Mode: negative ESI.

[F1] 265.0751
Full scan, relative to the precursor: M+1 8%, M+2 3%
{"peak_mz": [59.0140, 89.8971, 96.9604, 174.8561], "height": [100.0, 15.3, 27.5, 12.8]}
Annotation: Ion C10H17O6S-, likely [M-H]- of C10H18O6S; structure open. (p = 0.71). Eluted at 18.3 min. Energy setting: 77.
Assigned peaks: m/z 59.0140 C2H3O2-; m/z 96.9604 HO4S-

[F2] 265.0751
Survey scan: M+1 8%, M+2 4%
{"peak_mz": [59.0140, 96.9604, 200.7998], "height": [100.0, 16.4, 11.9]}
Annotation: Tentative composition C10H17O6S-. (p = 0.77). Eluted at 18.4 min. Energy setting: 77.
Assigned peaks: m/z 59.0140 C2H3O2-; m/z 96.9604 HO4S-

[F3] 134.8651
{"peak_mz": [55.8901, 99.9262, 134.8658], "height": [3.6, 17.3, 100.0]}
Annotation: Likely inorganic or metal-containing ion. This scan alone may not settle the call. (p = 0.78) The spectrum may be mixed. Eluted at 18.4 min. Energy setting: 77.

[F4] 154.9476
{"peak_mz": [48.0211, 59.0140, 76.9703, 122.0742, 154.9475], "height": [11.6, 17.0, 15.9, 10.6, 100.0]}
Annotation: Tentative composition C2H3O4S2-. This scan alone may not settle the call. (p = 0.76) The spectrum may be mixed. Eluted at 18.4 min. Energy setting: 77.
Assigned peaks: m/z 59.0140 C2H3O2- (O2S2 lost); m/z 76.9703 CHO2S- (CH2O2S lost); m/z 154.9475 precursor

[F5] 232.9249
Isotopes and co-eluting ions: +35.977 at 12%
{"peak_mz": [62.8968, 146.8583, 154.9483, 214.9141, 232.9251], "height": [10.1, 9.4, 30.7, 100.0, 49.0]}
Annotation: Likely inorganic or metal-containing ion. This scan alone may not settle the call. (p = 0.78). Eluted at 18.4 min. Energy setting: 77.

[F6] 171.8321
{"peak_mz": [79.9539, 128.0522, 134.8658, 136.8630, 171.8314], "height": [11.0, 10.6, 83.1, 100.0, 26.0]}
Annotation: Likely inorganic or metal-containing ion. This scan alone may not settle the call. (p = 0.78). Eluted at 18.4 min. Energy setting: 77.

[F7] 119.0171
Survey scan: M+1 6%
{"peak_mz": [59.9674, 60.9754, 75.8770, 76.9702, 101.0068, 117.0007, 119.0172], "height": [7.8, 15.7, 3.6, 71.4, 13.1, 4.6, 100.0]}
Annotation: Tentative composition C4H7O2S-. Likely class: Sulfonyls. (p = 0.51). Eluted at 18.4 min. Energy setting: 77.
Assigned peaks: m/z 60.9754 CHOS- (C3H6O lost); m/z 76.9702 CHO2S- (C3H6 lost); m/z 101.0068 C4H5OS- (H2O lost); m/z 119.0172 precursor

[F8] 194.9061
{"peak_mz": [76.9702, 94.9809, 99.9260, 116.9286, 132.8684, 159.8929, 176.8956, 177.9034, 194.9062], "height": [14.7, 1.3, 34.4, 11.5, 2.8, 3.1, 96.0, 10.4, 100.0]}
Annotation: Likely inorganic or metal-containing ion. (p = 0.80). Eluted at 18.4 min. Energy setting: 77.

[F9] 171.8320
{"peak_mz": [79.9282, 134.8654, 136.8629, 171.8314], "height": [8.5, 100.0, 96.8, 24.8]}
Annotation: Likely inorganic or metal-containing ion. This scan alone may not settle the call. (p = 0.78). Eluted at 18.4 min. Energy setting: 77.

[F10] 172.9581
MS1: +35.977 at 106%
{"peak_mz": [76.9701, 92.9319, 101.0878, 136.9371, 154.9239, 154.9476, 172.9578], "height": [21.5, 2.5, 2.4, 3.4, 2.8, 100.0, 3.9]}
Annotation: Tentative composition C2H5O5S2-. This scan alone may not settle the call. (p = 0.81). Eluted at 18.4 min. Energy setting: 77.
Assigned peaks: m/z 76.9701 CHO2S- (CH4O3S lost); m/z 154.9476 C2H3O4S2- (H2O lost); m/z 172.9578 precursor

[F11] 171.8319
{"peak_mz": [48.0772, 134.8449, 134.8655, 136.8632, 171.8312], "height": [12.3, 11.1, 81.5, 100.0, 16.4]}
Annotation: Likely inorganic or metal-containing ion. This scan alone may not settle the call. (p = 0.78). Eluted at 18.3 min. Energy setting: 77.

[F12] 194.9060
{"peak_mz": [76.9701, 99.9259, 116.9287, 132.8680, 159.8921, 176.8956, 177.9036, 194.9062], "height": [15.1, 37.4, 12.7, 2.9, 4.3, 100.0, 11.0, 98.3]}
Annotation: Likely inorganic or metal-containing ion. (p = 0.80). Eluted at 18.4 min. Energy setting: 77.

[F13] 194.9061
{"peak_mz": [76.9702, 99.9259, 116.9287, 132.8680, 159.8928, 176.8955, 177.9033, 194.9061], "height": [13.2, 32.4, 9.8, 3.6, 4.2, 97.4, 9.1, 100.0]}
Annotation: Likely inorganic or metal-containing ion. (p = 0.80). Eluted at 18.3 min. Energy setting: 77.

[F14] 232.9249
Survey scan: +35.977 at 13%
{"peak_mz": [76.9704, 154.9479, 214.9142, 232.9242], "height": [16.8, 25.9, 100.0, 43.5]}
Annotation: Likely inorganic or metal-containing ion. (p = 0.80). Eluted at 18.3 min. Energy setting: 77.

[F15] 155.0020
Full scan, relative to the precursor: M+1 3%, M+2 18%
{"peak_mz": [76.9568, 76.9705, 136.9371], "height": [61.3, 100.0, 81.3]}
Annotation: Tentative composition C3H7O5S-. Eluted at 18.3 min. Energy setting: 77.

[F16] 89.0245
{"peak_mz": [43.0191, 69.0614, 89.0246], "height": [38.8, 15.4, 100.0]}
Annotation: The ion is C3H5O3-. This scan alone may not settle the call. (p = 0.98). Eluted at 18.4 min. Energy setting: 77.
Assigned peaks: m/z 43.0191 C2H3O- (CH2O2 lost); m/z 89.0246 precursor

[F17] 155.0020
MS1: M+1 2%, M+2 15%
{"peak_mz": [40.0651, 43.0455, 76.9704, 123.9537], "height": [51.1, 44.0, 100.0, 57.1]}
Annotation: Tentative composition C3H7O5S-. Eluted at 18.4 min. Energy setting: 77.

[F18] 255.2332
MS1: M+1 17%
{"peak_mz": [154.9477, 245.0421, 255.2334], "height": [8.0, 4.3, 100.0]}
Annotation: The ion is C16H31O2-. This scan alone may not settle the call. Eluted at 18.3 min. Energy setting: 77.

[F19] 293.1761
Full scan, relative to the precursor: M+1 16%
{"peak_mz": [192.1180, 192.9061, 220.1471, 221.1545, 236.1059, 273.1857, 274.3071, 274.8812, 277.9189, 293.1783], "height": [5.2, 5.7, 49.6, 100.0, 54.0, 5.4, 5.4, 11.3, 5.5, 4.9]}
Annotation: Candidate ion formulas, none certain: C17H25O4- (score 0.90, explains 62%). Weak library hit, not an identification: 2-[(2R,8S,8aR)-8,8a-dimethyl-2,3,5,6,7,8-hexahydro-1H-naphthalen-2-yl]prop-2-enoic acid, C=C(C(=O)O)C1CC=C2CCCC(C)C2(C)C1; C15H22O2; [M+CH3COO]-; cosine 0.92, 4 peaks. Eluted at 18.3 min. Energy setting: 77.

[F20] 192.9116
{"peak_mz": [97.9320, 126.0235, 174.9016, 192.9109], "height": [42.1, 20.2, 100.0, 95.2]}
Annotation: Likely inorganic or metal-containing ion. This scan alone may not settle the call. (p = 0.78). Eluted at 18.3 min. Energy setting: 77.

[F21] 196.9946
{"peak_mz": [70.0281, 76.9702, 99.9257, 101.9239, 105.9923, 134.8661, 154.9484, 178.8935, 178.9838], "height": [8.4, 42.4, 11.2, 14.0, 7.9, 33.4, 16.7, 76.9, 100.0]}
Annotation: Likely inorganic or metal-containing ion. (p = 0.80) The spectrum may be mixed. Eluted at 18.4 min. Energy setting: 77.

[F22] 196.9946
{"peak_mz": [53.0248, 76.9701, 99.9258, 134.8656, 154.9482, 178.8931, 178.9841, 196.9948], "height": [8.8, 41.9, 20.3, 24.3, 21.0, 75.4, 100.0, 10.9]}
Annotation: Likely inorganic or metal-containing ion. (p = 0.80) The spectrum may be mixed. Eluted at 18.3 min. Energy setting: 77.

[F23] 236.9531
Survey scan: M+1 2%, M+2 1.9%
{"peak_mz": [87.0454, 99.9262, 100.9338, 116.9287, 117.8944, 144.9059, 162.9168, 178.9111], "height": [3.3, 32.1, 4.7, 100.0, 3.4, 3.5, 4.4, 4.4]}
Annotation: Likely inorganic or metal-containing ion. This scan alone may not settle the call. (p = 0.78). Eluted at 18.4 min. Energy setting: 77.

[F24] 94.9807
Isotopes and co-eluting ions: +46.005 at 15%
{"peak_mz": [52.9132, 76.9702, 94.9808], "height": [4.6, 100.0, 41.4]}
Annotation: The ion is CH3O3S-. This scan alone may not settle the call. (p = 0.94). Eluted at 18.4 min. Energy setting: 77.
Assigned peaks: m/z 76.9702 CHO2S- (H2O lost); m/z 94.9808 precursor
Structure candidates for CH4O3S [M-H]-, most likely first: Methanesulfonic acid, CS(=O)(=O)O (23%); C=S(=O)(O)O (4%); other (73%)

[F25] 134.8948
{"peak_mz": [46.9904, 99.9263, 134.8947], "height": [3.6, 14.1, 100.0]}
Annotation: Likely inorganic or metal-containing ion. This scan alone may not settle the call. (p = 0.78) The spectrum may be mixed. Eluted at 18.4 min. Energy setting: 77.

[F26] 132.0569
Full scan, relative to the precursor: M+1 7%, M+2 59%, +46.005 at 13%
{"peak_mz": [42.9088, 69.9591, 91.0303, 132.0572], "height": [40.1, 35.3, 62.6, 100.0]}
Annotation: Ion C7H6N3-, likely [M-H]- of C7H7N3; structure open. Eluted at 18.4 min. Energy setting: 77.

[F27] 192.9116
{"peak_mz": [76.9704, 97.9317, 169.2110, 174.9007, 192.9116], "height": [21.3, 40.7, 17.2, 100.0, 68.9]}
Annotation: Likely inorganic or metal-containing ion. This scan alone may not settle the call. (p = 0.78). Eluted at 18.4 min. Energy setting: 77.

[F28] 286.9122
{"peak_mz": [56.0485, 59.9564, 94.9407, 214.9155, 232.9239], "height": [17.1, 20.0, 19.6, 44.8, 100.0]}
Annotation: Likely inorganic or metal-containing ion. (p = 0.65). Eluted at 18.3 min. Energy setting: 77.

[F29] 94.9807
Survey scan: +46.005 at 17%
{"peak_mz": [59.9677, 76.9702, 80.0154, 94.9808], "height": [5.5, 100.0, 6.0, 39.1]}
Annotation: Ion CH3O3S-, likely [M-H]- of CH4O3S; structure open. This scan alone may not settle the call. (p = 0.78). Eluted at 18.4 min. Energy setting: 77.
Assigned peaks: m/z 76.9702 CHO2S- (H2O lost); m/z 94.9808 precursor
Structure candidates for CH4O3S [M-H]-, most likely first: Methanesulfonic acid, CS(=O)(=O)O (29%); C=S(=O)(O)O (5%); hydroxymethanesulfinic acid, O=S(O)CO (3%); other (63%)

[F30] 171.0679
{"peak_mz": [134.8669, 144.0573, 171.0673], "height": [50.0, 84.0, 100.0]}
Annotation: Ion C9H7N4-, likely [M-H]- of C9H8N4; structure open. This scan alone may not settle the call. (p = 0.90) The spectrum may be mixed. Eluted at 18.5 min. Energy setting: 77.
Assigned peaks: m/z 144.0573 C8H6N3- (HCN lost); m/z 171.0673 precursor
Structure candidates for C9H8N4 [M-H]-, most likely first: 2,2-dimethylpropane-1,1,3,3-tetracarbonitrile, CC(C)(C(C#N)C#N)C(C#N)C#N (6%); 2-ethylpropane-1,1,3,3-tetracarbonitrile, CCC(C(C#N)C#N)C(C#N)C#N (6%); 2-amino-4,6-dimethylpyridine-3,5-dicarbonitrile, Cc1nc(N)c(C#N)c(C)c1C#N (6%); 3,3-bis(cyanomethyl)pentanedinitrile, N#CCC(CC#N)(CC#N)CC#N (3%); other (79%)

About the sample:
Instrument: Thermo Orbitrap Exploris 240
Preparation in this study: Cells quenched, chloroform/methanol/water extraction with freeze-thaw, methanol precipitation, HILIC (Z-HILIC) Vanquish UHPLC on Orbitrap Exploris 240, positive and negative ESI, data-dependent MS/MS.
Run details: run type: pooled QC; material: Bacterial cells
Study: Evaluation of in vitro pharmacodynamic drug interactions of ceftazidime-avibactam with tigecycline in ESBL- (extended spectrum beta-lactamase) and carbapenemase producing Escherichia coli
